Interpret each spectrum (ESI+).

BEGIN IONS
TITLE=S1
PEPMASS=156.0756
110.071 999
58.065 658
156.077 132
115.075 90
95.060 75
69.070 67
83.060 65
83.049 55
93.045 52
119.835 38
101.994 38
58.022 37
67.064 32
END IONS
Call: Neutral losses: CH2O2 to 110.071. By mass alone: 110.071 C5H8N3+, 95.060 C5H7N2+, 93.045 C5H5N2+, 83.060 C4H7N2+, 83.049 C5H7O+, 58.065 C3H8N+. Often a marker: 110.071 (histidine immonium); isomers are possible. Eluted at 1.1 min.

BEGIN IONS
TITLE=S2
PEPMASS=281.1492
136.076 999 C8H10NO+ (C6H11NO3 lost)
72.081 699 C4H10N+
84.044 176 C4H6NO+ (C10H15NO3 lost)
152.054 154
119.049 134 C8H7O+ (C6H14N2O3 lost)
106.049 112
56.050 106 C3H6N+
281.150 98 precursor
120.080 92 C8H10N+ (C6H11NO4 lost)
135.027 91
182.081 81 C9H12NO3+ (C5H9NO lost)
55.054 79 C4H7+
150.058 55
104.053 43
END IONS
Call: [M+H]+ of C14H20N2O4; a weak lead is Val-Tyr, CC(C)C(N)C(=O)NC(Cc1ccc(O)cc1)C(=O)O or something close to it. Class: Carboxylic acids and derivatives. Eluted at 1.6 min.
Ranked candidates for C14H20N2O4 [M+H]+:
  Val-Tyr, CC(C)C(N)C(=O)NC(Cc1ccc(O)cc1)C(=O)O, p=0.21
  Tyrosyl-Valine, CC(C)C(NC(=O)C(N)Cc1ccc(O)cc1)C(=O)O, p=0.05
  other, p=0.74

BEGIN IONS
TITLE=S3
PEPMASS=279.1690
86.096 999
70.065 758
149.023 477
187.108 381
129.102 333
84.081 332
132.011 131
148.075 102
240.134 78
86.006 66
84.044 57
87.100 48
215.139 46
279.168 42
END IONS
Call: By mass alone: 129.102 C6H13N2O+, 86.096 C5H12N+, 84.081 C5H10N+, 84.044 C4H6NO+, 70.065 C4H8N+. Often a marker: 86.096 (leucine or isoleucine immonium), 84.081 (lysine or pipecolate immonium), 70.065 (proline immonium); isomers are possible. Formula candidates: C15H23N2O3+ (78% of fragment height). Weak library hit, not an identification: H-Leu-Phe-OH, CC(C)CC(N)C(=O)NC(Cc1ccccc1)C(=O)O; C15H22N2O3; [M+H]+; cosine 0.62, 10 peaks. Eluted at 2.8 min.

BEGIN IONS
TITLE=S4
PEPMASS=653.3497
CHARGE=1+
84.081 999 C5H10N+
653.350 411 precursor
120.081 157 C8H10N+
231.148 73
85.065 70 C5H9O+
594.274 51
60.081 41 C3H10N+
67.054 40
56.050 35
259.144 25
84.044 24
74.060 23
277.119 21
102.092 19
END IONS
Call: Best ion formula, uncertain: C30H49N6O10+. Class: Carboxylic acids and derivatives. Eluted at 1.9 min.

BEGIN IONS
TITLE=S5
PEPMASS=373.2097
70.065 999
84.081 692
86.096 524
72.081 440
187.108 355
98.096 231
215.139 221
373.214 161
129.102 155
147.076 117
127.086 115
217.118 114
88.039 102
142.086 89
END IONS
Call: By mass alone: 147.076 C5H11N2O3+, 142.086 C7H12NO2+, 129.102 C6H13N2O+, 127.086 C6H11N2O+, 98.096 C6H12N+, 88.039 C3H6NO2+, 86.096 C5H12N+, 84.081 C5H10N+, 72.081 C4H10N+, 70.065 C4H8N+. Often a marker: 86.096 (leucine or isoleucine immonium), 84.081 (lysine or pipecolate immonium), 70.065 (proline immonium); isomers are possible. Formula candidates: C14H34N2O7P+ (85% of fragment height). Eluted at 3.0 min.

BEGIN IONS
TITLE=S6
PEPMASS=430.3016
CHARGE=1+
86.096 999 C5H12N+
430.302 740 precursor
84.081 413 C5H10N+
204.134 344 C8H18N3O3+
129.102 289 C6H13N2O+
70.065 182 C4H8N+
130.086 134 C6H12NO2+
199.180 126 C11H23N2O+
147.113 117 C6H15N2O2+
72.081 101 C4H10N+
186.124 61 C8H16N3O2+
84.045 47 C4H6NO+
187.108 42 C8H15N2O3+
317.218 37
END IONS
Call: [M+H]+ of C20H39N5O5; a weak lead is CCC(C)C(N)C(=O)NC(C(=O)NC(C)C(=O)NC(CCCCN)C(=O)O)C(C)C or something close to it. Class: Polypeptides. Eluted at 2.9 min.

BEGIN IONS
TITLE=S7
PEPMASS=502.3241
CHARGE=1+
86.096 999 C5H12N+
70.065 692 C4H8N+
502.323 462 precursor
229.155 338 C11H21N2O3+
84.081 272 C5H10N+
129.102 186 C6H13N2O+
72.081 146 C4H10N+
199.180 134 C11H23N2O+
258.144 115 C11H20N3O4+
147.113 102 C6H15N2O2+
130.086 96 C6H12NO2+
84.044 76 C4H6NO+
276.156 72 C11H22N3O5+
102.055 53 C4H8NO2+
END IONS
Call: Best ion formula, uncertain: C23H44N5O7+. Eluted at 2.6 min.

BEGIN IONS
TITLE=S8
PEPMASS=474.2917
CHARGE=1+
474.294 999 precursor
72.081 758 C4H10N+
84.081 707 C5H10N+
86.096 672 C5H12N+
129.102 430 C6H13N2O+
70.065 276 C4H8N+
262.140 272 C10H20N3O5+
130.086 262 C6H12NO2+
147.113 220 C6H15N2O2+
185.165 152 C10H21N2O+
55.054 66 C4H7+
84.044 63 C4H6NO+
110.071 61 C5H8N3+
244.129 60 C10H18N3O4+
END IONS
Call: C21H40N5O7+; most likely C21H39N5O7 as [M+H]+. No structure assigned. Eluted at 1.3 min.
Ranked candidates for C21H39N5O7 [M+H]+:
  CC(C)CC(N)C(=O)NC(C(=O)NC(CC(=O)O)C(=O)NC(CCCCN)C(=O)O)C(C)C (in silico), p=0.08
  CC(C)CC(NC(=O)C(N)C(C)C)C(=O)NC(CC(=O)O)C(=O)NC(CCCCN)C(=O)O (in silico), p=0.05
  other, p=0.87

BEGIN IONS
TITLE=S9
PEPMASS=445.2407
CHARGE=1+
72.081 999 C4H10N+
70.065 299 C4H8N+
129.102 186 C6H13N2O+
190.082 159 C6H12N3O4+
87.055 147 C3H7N2O+
86.096 125 C5H12N+
110.024 111 C5H4NO2+
156.029 109 C6H6NO4+
157.097 94 C7H13N2O2+
173.056 86 C6H9N2O4+
84.081 82 C5H10N+
445.239 75 precursor
55.055 72 C4H7+
84.044 59 C4H6NO+
END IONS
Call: C18H33N6O7+; most likely C18H32N6O7 as [M+H]+. No structure assigned. Eluted at 2.9 min.

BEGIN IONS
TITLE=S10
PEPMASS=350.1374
102.055 999 C4H8NO2+
173.092 866 C7H13N2O3+ (C6H11NO3S lost)
201.087 790 C8H13N2O4+ (C5H11NO2S lost)
104.053 724 C4H10NS+
84.044 683 C4H6NO+
150.058 570 C5H12NO2S+
56.050 441 C3H6N+
261.090 277 C10H17N2O4S+ (C3H7NO2 lost)
155.081 228 C7H11N2O2+ (C6H13NO4S lost)
86.096 225 C5H12N+
133.032 200 C5H9O2S+
72.081 183 C4H10N+
61.011 170 C2H5S+
188.074 165 C8H14NO2S+ (C5H10N2O4 lost)
END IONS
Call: [M+H]+ of C13H23N3O6S; a weak lead is Glu-Ala-Met, CSCCC(NC(=O)C(C)NC(=O)C(N)CCC(=O)O)C(=O)O or something close to it. Eluted at 1.6 min.

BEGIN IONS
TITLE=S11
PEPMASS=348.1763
86.096 999 C5H12N+
201.123 456 C9H17N2O3+ (C5H9NO4 lost)
70.065 290 C4H8N+
60.045 258 C2H6NO+
217.082 189 C8H13N2O5+ (C6H13NO2 lost)
189.087 165 C7H13N2O4+ (C7H13NO3 lost)
229.118 137 C10H17N2O4+ (C4H9NO3 lost)
126.055 128 C6H8NO2+
105.066 92 C3H9N2O2+
87.100 91
74.060 91 C3H8NO+
84.044 90 C4H6NO+
102.055 87 C4H8NO2+
72.081 73 C4H10N+
END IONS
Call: [M+H]+ of C14H25N3O7; a weak lead is Ile-Asp-Thr, CCC(C)C(N)C(=O)NC(CC(=O)O)C(=O)NC(C(=O)O)C(C)O or something close to it. Class: Polypeptides. Eluted at 2.7 min.
Ranked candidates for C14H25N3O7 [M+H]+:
  Ile-Asp-Thr, CCC(C)C(N)C(=O)NC(CC(=O)O)C(=O)NC(C(=O)O)C(C)O, p=0.35
  Leu-Asp-Thr, CC(C)CC(N)C(=O)NC(CC(=O)O)C(=O)NC(C(=O)O)C(C)O, p=0.05
  other, p=0.60

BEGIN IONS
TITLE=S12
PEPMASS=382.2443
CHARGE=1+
156.077 999 C6H10N3O2+
110.071 843 C5H8N3+
86.096 552 C5H12N+
120.081 349 C8H10N+
382.244 290 precursor
207.112 151 C11H15N2O2+ (C7H17N3O2 lost)
70.065 106 C4H8N+
269.160 92 C12H21N4O3+ (C6H11NO lost)
235.108 70 C12H15N2O3+ (C6H17N3O lost)
84.081 53 C5H10N+
199.180 49 C11H23N2O+ (C7H9N3O3 lost)
83.060 48 C4H7N2+
148.060 48 C5H10NO4+
177.102 41 C10H13N2O+
END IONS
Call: [M+H]+ of C18H31N5O4; a weak lead is CCC(C)C(NC(=O)C(N)Cc1cnc[nH]1)C(=O)NC(CC(C)C)C(=O)O or something close to it. Class: Polypeptides. Eluted at 2.9 min.

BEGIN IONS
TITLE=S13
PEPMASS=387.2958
84.081 999 C5H10N+
387.299 436 precursor
70.065 216 C4H8N+
72.081 98 C4H10N+
183.149 97 C10H19N2O+
129.138 64 C7H17N2+
274.212 56 C13H28N3O3+ (C6H11NO lost)
228.206 44 C12H26N3O+ (C7H13NO3 lost)
86.096 37
138.128 37
56.050 28
215.139 27
85.065 26
211.159 23
END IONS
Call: C19H39N4O4+; most likely C19H38N4O4 as [M+H]+. No structure assigned. Class: Carboxylic acids and derivatives. Eluted at 3.0 min.
Ranked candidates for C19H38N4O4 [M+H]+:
  CCC(C)C(NC(=O)C(NC(=O)C(N)CCCCN(C)C)C(C)C)C(=O)O (in silico), p=0.05
  CC(C)CC(NC(=O)C(NC(=O)C(N)CCCCN(C)C)C(C)C)C(=O)O (in silico), p=0.05
  other, p=0.90

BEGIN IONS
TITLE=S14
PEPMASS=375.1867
86.096 999 C5H12N+
72.081 500 C4H10N+
200.139 241 C9H18N3O2+ (C6H9NO5 lost)
129.102 240 C6H13N2O+
84.044 194 C4H6NO+
84.081 171 C5H10N+
201.086 146 C8H13N2O4+ (C7H14N2O3 lost)
110.071 146 C5H8N3+
70.065 140 C4H8N+
87.099 110
228.134 107 C10H18N3O3+ (C5H9NO4 lost)
102.055 89 C4H8NO2+
147.113 88 C6H15N2O2+
155.117 78 C8H15N2O+
END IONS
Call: [M+H]+ of C15H26N4O7; a weak lead is Leu-Asn-Glu, CC(C)CC(N)C(=O)NC(CC(N)=O)C(=O)NC(CCC(=O)O)C(=O)O or something close to it. Class: Polypeptides. Eluted at 1.9 min.

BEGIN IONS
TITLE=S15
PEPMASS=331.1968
120.081 999 C8H10N+
166.086 380 C9H12NO2+ (C5H15N3O3 lost)
72.081 234 C4H10N+
143.118 139 C7H15N2O+ (C7H12N2O4 lost)
161.092 99 C6H13N2O3+ (C8H14N2O2 lost)
171.113 90 C8H15N2O2+ (C6H12N2O3 lost)
103.054 67 C8H7+
86.096 57 C5H12N+
131.049 32
149.059 20
242.149 20
70.065 18
90.055 17
93.070 16
END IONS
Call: Best ion formula, uncertain: C14H27N4O5+. Eluted at 1.6 min.

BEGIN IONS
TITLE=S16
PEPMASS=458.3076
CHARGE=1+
70.065 999 C4H8N+
458.307 625 precursor
86.096 464 C5H12N+
229.154 301 C11H21N2O3+
72.081 289 C4H10N+
143.118 122 C7H15N2O+
84.081 119 C5H10N+
230.158 109
175.119 102 C6H15N4O2+
112.050 90 C4H6N3O+
217.118 84 C9H17N2O4+
136.062 76 C5H6N5+
129.102 76 C6H13N2O+
71.068 63
END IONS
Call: Best ion formula, uncertain: C20H40N7O5+. Eluted at 2.9 min.

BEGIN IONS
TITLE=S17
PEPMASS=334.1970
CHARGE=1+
86.096 999 C5H12N+
187.144 424 C9H19N2O2+ (C5H9NO4 lost)
215.139 305 C10H19N2O3+ (C4H9NO3 lost)
74.060 277 C3H8NO+
159.091 210 C10H11N2+ (C4H17NO6 lost)
157.061 154 C6H9N2O3+ (C8H19NO3 lost)
60.045 148 C2H6NO+
203.066 139 C7H11N2O5+ (C7H17NO lost)
317.113 132
132.102 112 C6H14NO2+
142.123 112 C8H16NO+ (C6H12N2O5 lost)
132.081 112 C9H10N+
115.050 111 C4H7N2O2+
84.044 108 C4H6NO+
END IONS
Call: C14H28N3O6+; most likely C14H27N3O6 as [M+H]+. No structure assigned. Eluted at 2.3 min.
Ranked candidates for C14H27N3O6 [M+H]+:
  Ile-Thr-Thr, CCC(C)C(N)C(=O)NC(C(=O)NC(C(=O)O)C(C)O)C(C)O, p=0.18
  other, p=0.82

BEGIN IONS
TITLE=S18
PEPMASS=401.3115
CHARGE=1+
84.081 999 C5H10N+
70.065 420 C4H8N+
401.313 417 precursor
72.081 179 C4H10N+
86.096 137 C5H12N+
183.149 104 C10H19N2O+
187.107 92 C8H15N2O3+
342.238 89 C17H32N3O4+ (C3H9N lost)
211.144 83 C11H19N2O2+ (C9H22N2O2 lost)
110.071 74 C5H8N3+
156.077 73 C6H10N3O2+
215.139 67 C10H19N2O3+ (C10H22N2O lost)
85.065 57 C5H9O+
60.081 47 C3H10N+
END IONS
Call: Best ion formula, uncertain: C20H41N4O4+. Eluted at 3.0 min.

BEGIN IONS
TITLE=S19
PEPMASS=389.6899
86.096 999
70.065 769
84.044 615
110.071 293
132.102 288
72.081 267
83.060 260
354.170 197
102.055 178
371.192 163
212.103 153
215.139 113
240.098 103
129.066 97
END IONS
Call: By mass alone: 132.102 C6H14NO2+, 129.066 C5H9N2O2+, 110.071 C5H8N3+, 102.055 C4H8NO2+, 86.096 C5H12N+, 84.044 C4H6NO+, 83.060 C4H7N2+, 72.081 C4H10N+, 70.065 C4H8N+. Often a marker: 110.071 (histidine immonium), 86.096 (leucine or isoleucine immonium), 84.044 (glutamate or glutamine fragment); isomers are possible. Eluted at 3.0 min.

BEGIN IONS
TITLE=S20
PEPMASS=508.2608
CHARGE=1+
86.096 999 C5H12N+
284.160 195 C13H22N3O4+
74.060 163 C3H8NO+
116.070 128 C5H10NO2+
171.076 113 C7H11N2O3+
207.097 103 C7H15N2O5+
403.217 92 C17H31N4O7+ (C3H7NO3 lost)
215.139 92 C10H19N2O3+
60.045 92 C2H6NO+
189.087 87 C7H13N2O4+
302.171 64 C13H24N3O5+
69.070 63 C5H9+
161.092 52 C6H13N2O3+
143.081 52 C6H11N2O2+
END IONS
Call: C20H38N5O10+; most likely C20H37N5O10 as [M+H]+. No structure assigned. Eluted at 2.4 min.

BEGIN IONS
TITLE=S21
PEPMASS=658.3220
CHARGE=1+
70.065 999 C4H8N+
658.320 753 precursor
84.081 462 C5H10N+
129.102 267 C6H13N2O+
153.102 235 C8H13N2O+
201.105 177 C9H17N2OS+
530.227 177 C22H36N5O8S+ (C6H12N2O lost)
165.139 117 C10H17N2+
98.060 112 C5H8NO+
104.053 106 C4H10NS+
229.100 101
126.055 82 C6H8NO2+
433.174 81
111.092 80 C6H11N2+
END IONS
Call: C28H48N7O9S+; most likely C28H47N7O9S as [M+H]+. No structure assigned. Eluted at 3.1 min.
Ranked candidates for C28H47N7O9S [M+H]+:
  CSCCC(NC(=O)C1CCCN1C(=O)C1CCCN1C(=O)C(N)CCCCN)C(=O)NC(CC(=O)O)C(=O)NC(C)C(=O)O (in silico), p=0.15
  other, p=0.85

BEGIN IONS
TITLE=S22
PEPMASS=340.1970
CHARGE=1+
110.071 999 C5H8N3+
209.103 358 C9H13N4O2+ (C6H13NO2 lost)
340.197 161 precursor
181.108 141 C8H13N4O+ (C7H13NO3 lost)
136.087 104 C7H10N3+
83.060 79 C4H7N2+
93.045 73 C5H5N2+
95.060 46 C5H7N2+
182.081 36
136.076 36
138.066 35
192.077 33
322.187 33
159.077 32
END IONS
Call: [M+H]+ of C15H25N5O4; a weak lead is CC(C)CC(N)C(=O)NC(Cc1cnc[nH]1)C(=O)NC(C)C(=O)O or something close to it. Class: Polypeptides. Eluted at 1.4 min.

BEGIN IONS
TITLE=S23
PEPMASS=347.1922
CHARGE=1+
86.096 999 C5H12N+
200.139 299 C9H18N3O2+ (C5H9NO4 lost)
60.045 143 C2H6NO+
228.134 135 C10H18N3O3+ (C4H9NO3 lost)
216.097 93 C8H14N3O4+ (C6H13NO2 lost)
74.060 84 C3H8NO+
105.066 81 C3H9N2O2+
183.113 80 C9H15N2O2+ (C5H12N2O4 lost)
329.183 73
141.102 62 C7H13N2O+
155.118 58 C8H15N2O+ (C6H12N2O5 lost)
72.081 54 C4H10N+
87.055 54 C3H7N2O+
69.070 45 C5H9+
END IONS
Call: [M+H]+ of C14H26N4O6; a weak lead is Ile-Asn-Thr, CCC(C)C(N)C(=O)NC(CC(N)=O)C(=O)NC(C(=O)O)C(C)O or something close to it. Class: Polypeptides. Eluted at 2.2 min.
Ranked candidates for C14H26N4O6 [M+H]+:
  Ile-Asn-Thr, CCC(C)C(N)C(=O)NC(CC(N)=O)C(=O)NC(C(=O)O)C(C)O, p=0.42
  Leu-Asn-Thr, CC(C)CC(N)C(=O)NC(CC(N)=O)C(=O)NC(C(=O)O)C(C)O, p=0.07
  other, p=0.51

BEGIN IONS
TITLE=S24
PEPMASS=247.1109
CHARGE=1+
70.065 999 C4H8N+ (C6H11NO3S lost)
72.081 202 C4H10N+ (C6H9NO3S lost)
247.109 155 precursor
84.044 116 C4H6NO+ (C6H13NO2S lost)
118.086 107 C5H12NO2+ (C5H7NOS lost)
184.097 36
130.050 31
230.102 27
86.096 22
55.054 12
END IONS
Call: Likely Prolyl-Methionine, CSCCC(NC(=O)C1CCCN1)C(=O)O or a close isomer (C10H18N2O3S, [M+H]+). Class: Carboxylic acids and derivatives. Eluted at 1.3 min.
Ranked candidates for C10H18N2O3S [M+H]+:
  Prolyl-Methionine, CSCCC(NC(=O)C1CCCN1)C(=O)O, p=0.72
  other, p=0.28

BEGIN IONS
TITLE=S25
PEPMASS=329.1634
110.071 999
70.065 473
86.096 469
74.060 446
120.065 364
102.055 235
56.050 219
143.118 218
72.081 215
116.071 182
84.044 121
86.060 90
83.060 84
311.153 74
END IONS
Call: Formula candidates: C14H25N4O3S+ (94% of fragment height). Top candidate: [M+H]+ of C14H24N4O3S. If C14H25N4O3S+: assigned ions: 311.153 C14H23N4O2S+, 143.118 C7H15N2O+, 120.065 C4H10NO3+, 116.071 C5H10NO2+, 110.071 C5H8N3+, 102.055 C4H8NO2+, 86.096 C5H12N+, 86.060 C4H8NO+, 84.044 C4H6NO+, 83.060 C4H7N2+, 74.060 C3H8NO+, 72.081 C4H10N+, 70.065 C4H8N+, 56.050 C3H6N+. Eluted at 1.3 min.

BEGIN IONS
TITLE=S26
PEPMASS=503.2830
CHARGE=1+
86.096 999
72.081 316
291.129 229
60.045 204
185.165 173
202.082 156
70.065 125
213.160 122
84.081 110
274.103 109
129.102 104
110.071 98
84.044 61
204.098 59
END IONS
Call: By mass alone: 129.102 C6H13N2O+, 110.071 C5H8N3+, 86.096 C5H12N+, 84.081 C5H10N+, 84.044 C4H6NO+, 72.081 C4H10N+, 70.065 C4H8N+, 60.045 C2H6NO+. Often a marker: 86.096 (leucine or isoleucine immonium); isomers are possible. Formula candidates: C24H40N4NaO6+ (100% of fragment height). Eluted at 2.8 min.

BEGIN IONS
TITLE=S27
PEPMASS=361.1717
86.096 999 C5H12N+
72.081 422 C4H10N+
88.039 398 C3H6NO2+
230.077 340 C8H12N3O5+ (C6H13NO2 lost)
87.055 137 C3H7N2O+
129.102 132 C6H13N2O+
84.081 125 C5H10N+
185.056 121 C7H9N2O4+ (C7H16N2O3 lost)
298.140 109 C13H20N3O5+ (CH5NO2 lost)
70.029 106 C3H4NO+
69.070 104 C5H9+
143.045 104 C5H7N2O3+
70.065 96 C4H8N+
166.086 91 C9H12NO2+ (C5H13N3O5 lost)
END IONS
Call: [M+H]+ of C14H24N4O7; a weak lead is Asn-Asp-Ile, CCC(C)C(NC(=O)C(CC(=O)O)NC(=O)C(N)CC(N)=O)C(=O)O or something close to it. Class: Polypeptides. Eluted at 2.6 min.
Ranked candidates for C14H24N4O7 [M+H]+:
  Asn-Asp-Ile, CCC(C)C(NC(=O)C(CC(=O)O)NC(=O)C(N)CC(N)=O)C(=O)O, p=0.26
  Asn-Asp-Leu, CC(C)CC(NC(=O)C(CC(=O)O)NC(=O)C(N)CC(N)=O)C(=O)O, p=0.05
  other, p=0.69

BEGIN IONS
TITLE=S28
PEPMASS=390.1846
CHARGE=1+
86.096 999 C5H12N+
84.044 435 C4H6NO+
215.139 311 C10H19N2O3+ (C6H9NO5 lost)
243.133 310 C11H19N2O4+ (C5H9NO4 lost)
102.055 238 C4H8NO2+
148.060 216 C5H10NO4+
72.081 196 C4H10N+
130.050 143 C5H8NO3+
259.092 112 C10H15N2O6+ (C6H13NO2 lost)
197.128 90 C10H17N2O2+ (C6H11NO6 lost)
201.087 78 C8H13N2O4+ (C8H15NO4 lost)
189.123 60 C8H17N2O3+
70.065 56 C4H8N+
241.081 53 C10H13N2O5+ (C6H15NO3 lost)
END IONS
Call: [M+H]+ of C16H27N3O8; a weak lead is Leu-Glu-Glu, CC(C)CC(N)C(=O)NC(CCC(=O)O)C(=O)NC(CCC(=O)O)C(=O)O or something close to it. Class: Polypeptides. Eluted at 1.6 min.
Ranked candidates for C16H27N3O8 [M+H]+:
  Leu-Glu-Glu, CC(C)CC(N)C(=O)NC(CCC(=O)O)C(=O)NC(CCC(=O)O)C(=O)O, p=0.40
  Ile-Glu-Glu, CCC(C)C(N)C(=O)NC(CCC(=O)O)C(=O)NC(CCC(=O)O)C(=O)O, p=0.06
  other, p=0.54

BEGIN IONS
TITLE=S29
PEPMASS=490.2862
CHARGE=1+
84.081 999 C5H10N+
490.288 567 precursor
129.102 501 C6H13N2O+
86.096 315 C5H12N+
84.044 102 C4H6NO+
70.065 89 C4H8N+
72.081 81 C4H10N+
102.055 69 C4H8NO2+
371.229 59 C17H31N4O5+ (C4H9NO3 lost)
231.098 57 C9H15N2O5+
101.107 54 C5H13N2+
120.066 53 C4H10NO3+
74.060 52 C3H8NO+
56.050 46 C3H6N+
END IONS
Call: C21H40N5O8+; most likely C21H39N5O8 as [M+H]+. No structure assigned. Eluted at 1.4 min.

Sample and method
Organism: Mus musculus
MS platform: Q Exactive
Genotype: wild type
Extract: 70% methanol
Material: duodenum
Project: BAAT knockout mouse metabolome
